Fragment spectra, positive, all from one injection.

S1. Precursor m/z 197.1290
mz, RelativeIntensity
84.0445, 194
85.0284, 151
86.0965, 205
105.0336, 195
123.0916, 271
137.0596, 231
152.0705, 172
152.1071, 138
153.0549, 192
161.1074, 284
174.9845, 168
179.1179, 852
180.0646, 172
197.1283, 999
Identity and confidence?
Ion formula probably C10H17N2O2+. Possibly formed in the source. Confidence 0.79. tR 1.2 min.
Peaks: 84.0445 C4H6NO+; 85.0284 C4H5O2+; 86.0965 C5H12N+; 105.0336 C7H5O+; 123.0916 C7H11N2+; 137.0596 C8H9O2+; 152.0705 C8H10NO2+; 152.1071 C9H14NO+; 161.1074 C10H13N2+; 179.1179 C10H15N2O+; 197.1283 C10H17N2O2+ precursor

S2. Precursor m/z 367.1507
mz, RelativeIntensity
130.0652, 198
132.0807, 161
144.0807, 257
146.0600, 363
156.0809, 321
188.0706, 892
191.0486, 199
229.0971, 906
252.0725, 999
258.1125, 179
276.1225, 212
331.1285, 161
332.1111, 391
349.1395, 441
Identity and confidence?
[M+H]+ of C17H22N2O7; a weak lead is 1-beta-D-Glucopyranosyl-L-tryptophan, NC(Cc1cn(C2OC(CO)C(O)C(O)C2O)c2ccccc12)C(=O)O or something close to it. Confidence 0.69. tR 0.8 min.
Chance of each structure for C17H22N2O7 [M+H]+: 1-beta-D-Glucopyranosyl-L-tryptophan, NC(Cc1cn(C2OC(CO)C(O)C(O)C2O)c2ccccc12)C(=O)O, p=16%; Tryptophan 2-C-mannoside, NC(Cc1c(C2OC(CO)C(O)C(O)C2O)[nH]c2ccccc12)C(=O)O, p=11%; none of these, p=73%
Peaks: 130.0652 C9H8N+; 132.0807 C9H10N+; 144.0807 C10H10N+; 146.0600 C9H8NO+; 156.0809 C11H10N+; 188.0706 C11H10NO2+; 229.0971 C13H13N2O2+; 252.0725 C11H12N2O5+•; 258.1125 C15H16NO3+; 276.1225 C15H18NO4+; 331.1285 C17H19N2O5+; 332.1111 C17H18NO6+; 349.1395 C17H21N2O6+

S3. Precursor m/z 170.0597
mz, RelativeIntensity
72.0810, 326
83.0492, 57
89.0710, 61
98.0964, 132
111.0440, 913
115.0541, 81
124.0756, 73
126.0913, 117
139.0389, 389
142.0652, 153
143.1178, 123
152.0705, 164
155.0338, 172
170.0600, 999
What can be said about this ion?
Ion formula C11H8NO+; adduct and structure open. Another ion of the same compound would help confirm this. Much of the strong signal is not assigned to this ion. tR 0.9 min.

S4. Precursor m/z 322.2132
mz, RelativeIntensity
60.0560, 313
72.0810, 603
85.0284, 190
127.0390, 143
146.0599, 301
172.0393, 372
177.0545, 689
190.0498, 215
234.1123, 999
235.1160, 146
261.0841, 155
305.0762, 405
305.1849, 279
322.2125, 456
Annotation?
Ion C17H28N3O3+, likely [M+H]+ of C17H27N3O3; structure open. Confidence 0.85. tR 0.7 min.
Chance of each structure for C17H27N3O3 [M+H]+: COc1cc(C=CC(=O)NCCCCNCCCN)ccc1O, p=22%; COc1cc(C=CC(=O)NCCCNCCCCN)ccc1O (in silico), p=11%; none of these, p=67%
Peaks: 72.0810 C4H10N+; 85.0284 C4H5O2+; 127.0390 C6H7O3+; 146.0599 C9H8NO+; 172.0393 C10H6NO2+; 177.0545 C10H9O3+; 234.1123 C13H16NO3+; 305.1849 C17H25N2O3+; 322.2125 C17H28N3O3+ precursor

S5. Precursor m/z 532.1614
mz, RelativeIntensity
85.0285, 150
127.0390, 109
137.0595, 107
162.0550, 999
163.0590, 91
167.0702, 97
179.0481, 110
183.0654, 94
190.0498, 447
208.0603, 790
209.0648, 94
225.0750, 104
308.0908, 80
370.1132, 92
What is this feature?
Ion C22H30NO14+, likely [M+H]+ of C22H29NO14; structure open. Confidence 0.76. tR 1.2 min.
Peaks: 85.0285 C4H5O2+; 127.0390 C6H7O3+; 137.0595 C8H9O2+; 162.0550 C9H8NO2+; 167.0702 C9H11O3+; 179.0481 C13H7O+; 183.0654 C9H11O4+; 190.0498 C10H8NO3+; 208.0603 C10H10NO4+; 225.0750 C11H13O5+; 370.1132 C16H20NO9+

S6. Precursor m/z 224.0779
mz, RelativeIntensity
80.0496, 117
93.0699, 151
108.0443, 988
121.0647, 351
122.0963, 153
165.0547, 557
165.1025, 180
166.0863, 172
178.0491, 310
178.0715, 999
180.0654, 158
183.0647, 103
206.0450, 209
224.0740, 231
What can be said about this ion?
Ion formula probably C7H14NO7+. Possibly formed in the source. tR 0.7 min.

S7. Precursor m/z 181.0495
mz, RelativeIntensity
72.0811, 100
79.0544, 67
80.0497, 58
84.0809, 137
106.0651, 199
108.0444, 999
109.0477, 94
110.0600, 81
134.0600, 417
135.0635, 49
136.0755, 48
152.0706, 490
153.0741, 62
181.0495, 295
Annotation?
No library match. No confident formula. Low-mass fragments fit 79.0544 C6H7+. tR 1.3 min.

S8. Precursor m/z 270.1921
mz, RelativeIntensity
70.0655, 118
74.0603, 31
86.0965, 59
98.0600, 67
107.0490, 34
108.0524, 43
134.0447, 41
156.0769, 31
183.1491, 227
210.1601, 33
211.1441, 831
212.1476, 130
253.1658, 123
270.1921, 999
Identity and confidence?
[M+H]+ of C12H23N5O2; a weak lead is cyclo(L-Leu-Arg), CC(C)CC1NC(=O)C(CCCNC(=N)N)NC1=O or something close to it. Confidence 0.51. tR 0.8 min.
Chance of each structure for C12H23N5O2 [M+H]+: cyclo(L-Leu-Arg), CC(C)CC1NC(=O)C(CCCNC(=N)N)NC1=O, p=36%; CCC(C)C1NC(=O)C(CCCNC(=N)N)NC1=O (in silico), p=8%; none of these, p=56%
Peaks: 70.0655 C4H8N+; 86.0965 C5H12N+; 98.0600 C5H8NO+; 107.0490 C7H7O+; 183.1491 C10H19N2O+; 211.1441 C11H19N2O2+; 253.1658 C12H21N4O2+; 270.1921 C12H24N5O2+ precursor

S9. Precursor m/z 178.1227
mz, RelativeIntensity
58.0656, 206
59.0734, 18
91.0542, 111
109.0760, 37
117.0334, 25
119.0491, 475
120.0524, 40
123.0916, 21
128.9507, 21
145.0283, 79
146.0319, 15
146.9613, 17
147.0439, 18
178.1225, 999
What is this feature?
Ion formula C11H16NO+; adduct and structure open. This scan alone may not settle the call. Confidence 0.98. tR 1.3 min.
Chance of each structure for C11H16NO [M]+: (2-formylphenyl)methyl-trimethylazanium, C[N+](C)(C)Cc1ccccc1C=O, p=34%; (3-formylphenyl)methyl-trimethylazanium, C[N+](C)(C)Cc1cccc(C=O)c1, p=17%; trimethyl(phenacyl)azanium, C[N+](C)(C)CC(=O)c1ccccc1, p=7%; (4-formylphenyl)methyl-trimethylazanium, C[N+](C)(C)Cc1ccc(C=O)cc1, p=5%; none of these, p=37%
Peaks: 58.0656 C3H8N+; 91.0542 C7H7+; 119.0491 C8H7O+; 178.1225 C11H16NO+ precursor

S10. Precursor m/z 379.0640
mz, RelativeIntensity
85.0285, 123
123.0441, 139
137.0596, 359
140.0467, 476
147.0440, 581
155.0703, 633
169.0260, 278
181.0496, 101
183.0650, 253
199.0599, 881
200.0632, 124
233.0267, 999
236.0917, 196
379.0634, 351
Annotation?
[M+Na]+ of C15H16O10, probably Coumaroyl + C6H9O8, O=C(C=Cc1ccc(O)cc1)OC(C(=O)O)C(O)C(O)C(O)C(=O)O. Confidence 0.76. tR 1.1 min.
Chance of each structure for C15H16O10 [M+Na]+: Coumaroyl + C6H9O8, O=C(C=Cc1ccc(O)cc1)OC(C(=O)O)C(O)C(O)C(O)C(=O)O, p=76%; none of these, p=24%
Peaks: 85.0285 C4H5O2+; 123.0441 C7H7O2+; 137.0596 C8H9O2+; 140.0467 C7H8O3+•; 147.0440 C9H7O2+ coumaroyl acylium; 155.0703 C8H11O3+; 169.0260 C9H6NaO2+; 181.0496 C9H9O4+; 183.0650 C9H11O4+; 199.0599 C9H11O5+; 233.0267 C6H10NaO8+; 379.0634 C15H16NaO10+ precursor

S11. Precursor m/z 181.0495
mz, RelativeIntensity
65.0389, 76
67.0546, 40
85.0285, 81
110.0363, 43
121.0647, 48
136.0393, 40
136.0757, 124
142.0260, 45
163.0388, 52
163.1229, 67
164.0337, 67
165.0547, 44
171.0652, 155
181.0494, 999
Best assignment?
Ion formula C9H9O4+; adduct and structure open. Confidence 1.00. tR 0.8 min.
Peaks: 65.0389 C5H5+; 67.0546 C5H7+; 85.0285 C4H5O2+; 110.0363 C6H6O2+•; 142.0260 C6H6O4+•; 163.0388 C9H7O3+; 181.0494 C9H9O4+ precursor

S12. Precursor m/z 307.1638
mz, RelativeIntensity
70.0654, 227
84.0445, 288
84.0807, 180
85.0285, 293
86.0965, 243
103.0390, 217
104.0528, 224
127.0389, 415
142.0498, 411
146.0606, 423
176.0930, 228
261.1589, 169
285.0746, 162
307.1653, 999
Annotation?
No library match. Formula candidates: C16H23N2O4+ 0.37. Mass differences fit CH2O2 to 261.1589. Low-mass fragments fit 142.0498 C6H8NO3+, 103.0390 C4H7O3+, 86.0965 C5H12N+, 85.0285 C4H5O2+, 84.0807 C5H10N+, 84.0445 C4H6NO+, 70.0654 C4H8N+. Possible markers: 86.0965 (leucine or isoleucine immonium), 84.0807 (lysine or pipecolate immonium), 84.0445 (glutamate or glutamine fragment). tR 0.8 min.

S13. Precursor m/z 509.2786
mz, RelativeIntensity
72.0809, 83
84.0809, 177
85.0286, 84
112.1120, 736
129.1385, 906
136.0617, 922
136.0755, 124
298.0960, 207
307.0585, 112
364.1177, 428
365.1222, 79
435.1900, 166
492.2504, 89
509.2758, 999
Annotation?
Ion formula probably C28H37N4O5+. This scan alone may not settle the call. Confidence 0.63. tR 1.1 min.
Peaks: 72.0809 C4H10N+; 84.0809 C5H10N+; 85.0286 C4H5O2+; 112.1120 C7H14N+; 129.1385 C7H17N2+; 136.0755 C8H10NO+; 298.0960 C16H14N2O4+•; 364.1177 C21H18NO5+; 435.1900 C25H27N2O5+; 492.2504 C28H34N3O5+; 509.2758 C28H37N4O5+ precursor

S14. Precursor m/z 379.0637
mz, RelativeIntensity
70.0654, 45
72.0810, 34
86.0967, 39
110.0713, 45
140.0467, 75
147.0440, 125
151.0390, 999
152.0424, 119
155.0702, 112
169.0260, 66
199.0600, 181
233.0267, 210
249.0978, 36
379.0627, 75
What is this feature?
[M+Na]+ of C15H16O10, probably Coumaroyl + C6H9O8, O=C(C=Cc1ccc(O)cc1)OC(C(=O)O)C(O)C(O)C(O)C(=O)O. Confidence 0.77. tR 0.9 min.
Chance of each structure for C15H16O10 [M+Na]+: Coumaroyl + C6H9O8, O=C(C=Cc1ccc(O)cc1)OC(C(=O)O)C(O)C(O)C(O)C(=O)O, p=77%; none of these, p=23%
Peaks: 147.0440 C9H7O2+ coumaroyl acylium; 151.0390 C8H7O3+; 155.0702 C8H11O3+; 169.0260 C9H6NaO2+; 199.0600 C9H11O5+; 233.0267 C6H10NaO8+; 379.0627 C15H16NaO10+ precursor

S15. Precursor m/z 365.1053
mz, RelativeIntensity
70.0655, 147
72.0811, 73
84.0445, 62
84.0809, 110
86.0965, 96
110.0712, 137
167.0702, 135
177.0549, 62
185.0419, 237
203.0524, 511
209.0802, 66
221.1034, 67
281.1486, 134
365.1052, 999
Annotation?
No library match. No confident formula. Mass differences fit C6H10O5 to 203.0524, C6H12O6 to 185.0419. Low-mass fragments fit 86.0965 C5H12N+, 84.0809 C5H10N+, 84.0445 C4H6NO+, 72.0811 C4H10N+, 70.0655 C4H8N+. Possible markers: 86.0965 (leucine or isoleucine immonium), 84.0809 (lysine or pipecolate immonium), 70.0655 (proline immonium). tR 0.7 min.

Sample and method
Source: Mus musculus
MS platform: Q Exactive
Study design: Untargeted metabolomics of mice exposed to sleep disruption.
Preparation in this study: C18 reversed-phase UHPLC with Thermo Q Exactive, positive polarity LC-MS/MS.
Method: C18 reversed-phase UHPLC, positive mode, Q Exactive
Treatment: sleep disruption (group not specified)
Strain: C57BL/6N
Project: ONR MouseStudy
Tags: Sleep disruption
Repository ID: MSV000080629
